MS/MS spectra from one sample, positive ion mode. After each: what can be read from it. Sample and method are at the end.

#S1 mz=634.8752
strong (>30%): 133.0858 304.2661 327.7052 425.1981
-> Likely inorganic or metal-containing ion. This scan alone may not settle the call. (p = 0.78). Observed at 1335 s. CE 21.

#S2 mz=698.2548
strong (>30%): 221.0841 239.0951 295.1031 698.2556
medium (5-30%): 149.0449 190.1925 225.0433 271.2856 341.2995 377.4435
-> Likely siloxane background ion. This scan alone may not settle the call. (p = 0.93). Observed at 1337 s. CE 21.

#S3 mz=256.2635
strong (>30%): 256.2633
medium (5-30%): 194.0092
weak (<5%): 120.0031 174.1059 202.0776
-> The ion is C16H34NO+. May be an in-source fragment. The spectrum may be mixed. Observed at 1338 s. CE 21.

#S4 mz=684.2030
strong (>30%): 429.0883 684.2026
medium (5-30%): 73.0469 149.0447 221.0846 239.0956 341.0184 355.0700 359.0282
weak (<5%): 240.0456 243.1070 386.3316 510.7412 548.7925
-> Likely siloxane background ion. (p = 0.95). Observed at 1335 s. CE 21.

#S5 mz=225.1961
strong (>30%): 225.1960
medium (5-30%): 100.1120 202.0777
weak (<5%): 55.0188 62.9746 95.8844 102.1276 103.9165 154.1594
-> [M+H]+ of C13H24N2O; best candidate, uncertain: Dicyclohexylurea, O=C(NC1CCCCC1)NC1CCCCC1. This scan alone may not settle the call. (p = 0.67). Observed at 1341 s. CE 21.
Structure candidates for C13H24N2O [M+H]+, most likely first: Dicyclohexylurea, O=C(NC1CCCCC1)NC1CCCCC1 (0.67); none of these (0.33)
Annotated peaks: 55.0188 C3H3O+; 100.1120 C6H14N+; 102.1276 C6H16N+; 154.1594 C10H20N+ (loss of C3H5NO); 225.1960 precursor

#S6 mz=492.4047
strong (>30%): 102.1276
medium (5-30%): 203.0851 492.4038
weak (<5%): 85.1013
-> [M+H]+ of C30H53NO4; a weak lead is CCCCCCNC(=O)CCC(C)C1CCC2C3C(O)CC4CC(O)CCC4(C)C3CC(O)C12C or something close to it. (p = 0.62). Observed at 1335 s. CE 21.
Structure candidates for C30H53NO4 [M+H]+, most likely first: CCCCCCNC(=O)CCC(C)C1CCC2C3C(O)CC4CC(O)CCC4(C)C3CC(O)C12C (0.24); CCCCCCNC(=O)CCC(C)C1CCC2C3C(O)C(O)C4CC(O)CCC4(C)C3CCC12C (in silico) (0.04); none of these (0.72)
Annotated peaks: 85.1013 C6H13+; 102.1276 C6H16N+; 492.4038 precursor

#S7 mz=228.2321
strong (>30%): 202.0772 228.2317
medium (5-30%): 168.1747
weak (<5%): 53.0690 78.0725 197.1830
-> Best ion formula, uncertain: C14H30NO+. This scan alone may not settle the call. Observed at 1337 s. CE 21.

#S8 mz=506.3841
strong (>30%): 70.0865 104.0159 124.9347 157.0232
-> Best ion formula, uncertain: C30H52NO5+. This scan alone may not settle the call. Some main peaks are unassigned, so the spectrum may be mixed. Observed at 1336 s. CE 21.

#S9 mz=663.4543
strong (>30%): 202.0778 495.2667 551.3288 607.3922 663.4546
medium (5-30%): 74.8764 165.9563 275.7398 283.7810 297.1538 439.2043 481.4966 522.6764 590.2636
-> [M+H]+ of C42H63O4P; a weak lead is Tris(2,4-di-tert-butylphenyl)phosphate, CC(C)(C)c1ccc(OP(=O)(Oc2ccc(C(C)(C)C)cc2C(C)(C)C)Oc2ccc(C(C)(C)C)cc2C(C)(C)C)c(C(C)(C)C)c1 or something close to it. (p = 0.56). Observed at 1339 s. CE 21.
Structure candidates for C42H63O4P [M+H]+, most likely first: Tris(2,4-di-tert-butylphenyl)phosphate, CC(C)(C)c1ccc(OP(=O)(Oc2ccc(C(C)(C)C)cc2C(C)(C)C)Oc2ccc(C(C)(C)C)cc2C(C)(C)C)c(C(C)(C)C)c1 (0.33); tris(3,4-ditert-butylphenyl) phosphate, CC(C)(C)c1ccc(OP(=O)(Oc2ccc(C(C)(C)C)c(C(C)(C)C)c2)Oc2ccc(C(C)(C)C)c(C(C)(C)C)c2)cc1C(C)(C)C (0.04); tris(3,5-ditert-butylphenyl) phosphate, CC(C)(C)c1cc(OP(=O)(Oc2cc(C(C)(C)C)cc(C(C)(C)C)c2)Oc2cc(C(C)(C)C)cc(C(C)(C)C)c2)cc(C(C)(C)C)c1 (0.04); none of these (0.59)
Annotated peaks: 202.0778 C16H10+•; 439.2043 C26H32O4P+; 495.2667 C30H40O4P+; 551.3288 C34H48O4P+; 607.3922 C38H56O4P+ (loss of C4H8); 663.4546 precursor

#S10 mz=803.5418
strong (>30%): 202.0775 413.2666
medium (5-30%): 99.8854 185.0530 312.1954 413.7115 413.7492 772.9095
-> Best ion formula, uncertain: C48H76NaO8+. This scan alone may not settle the call. (p = 0.87). Observed at 1337 s. CE 21.
Annotated peaks: 202.0775 C16H10+•; 413.2666 C24H38NaO4+

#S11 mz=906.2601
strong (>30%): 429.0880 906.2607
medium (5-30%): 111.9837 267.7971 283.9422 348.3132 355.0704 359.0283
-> Likely siloxane background ion. This scan alone may not settle the call. (p = 0.93). Observed at 1335 s. CE 21.

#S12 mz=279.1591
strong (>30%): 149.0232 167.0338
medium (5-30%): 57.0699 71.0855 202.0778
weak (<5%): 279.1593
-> [M+H]+ of C16H22O4; best candidate, uncertain: MEHP, CCCCC(CC)COC(=O)c1ccccc1C(=O)O. (p = 0.66). Observed at 1340 s. CE 21.
Structure candidates for C16H22O4 [M+H]+, most likely first: MEHP, CCCCC(CC)COC(=O)c1ccccc1C(=O)O (0.66); Octyl hydrogen phthalate, CCCCCCCCOC(=O)c1ccccc1C(=O)O (0.04); none of these (0.30)
Annotated peaks: 57.0699 C4H9+; 71.0855 C5H11+; 149.0232 C8H5O3+; 167.0338 C8H7O4+; 279.1593 precursor

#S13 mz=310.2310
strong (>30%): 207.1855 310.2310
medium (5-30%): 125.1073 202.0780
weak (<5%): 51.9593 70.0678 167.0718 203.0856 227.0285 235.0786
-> [M+H]+ of C17H31N3S; best candidate, uncertain: N,N'-dicyclohexylthiomorpholine-4-carboximidamide, C1CCC(N=C(NC2CCCCC2)N2CCSCC2)CC1. This scan alone may not settle the call. (p = 0.52). Observed at 1339 s. CE 21.
Structure candidates for C17H31N3S [M+H]+, most likely first: N,N'-dicyclohexylthiomorpholine-4-carboximidamide, C1CCC(N=C(NC2CCCCC2)N2CCSCC2)CC1 (0.52); none of these (0.48)
Annotated peaks: 125.1073 C7H13N2+; 207.1855 C13H23N2+; 310.2310 precursor

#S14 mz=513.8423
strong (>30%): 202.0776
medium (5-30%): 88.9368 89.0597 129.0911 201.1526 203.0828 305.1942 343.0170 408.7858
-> Not annotated. Observed at 1338 s. CE 21.

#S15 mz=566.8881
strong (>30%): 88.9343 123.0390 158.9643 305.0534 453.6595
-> Likely inorganic or metal-containing ion. (p = 0.65). Observed at 1335 s. CE 21.

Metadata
Source: Homo sapiens; human cytomegalovirus
Instrument: Thermo Orbitrap Exploris 240
This injection: dose: 100 ug/mL; strain: primary human foreskin fibroblasts (HFF); method: positive mode, reversed phase C18; material: cultured primary fibroblast cells; treatment: HCMV infection with phosphonoacetic acid; time: 72 hours post infection
Study: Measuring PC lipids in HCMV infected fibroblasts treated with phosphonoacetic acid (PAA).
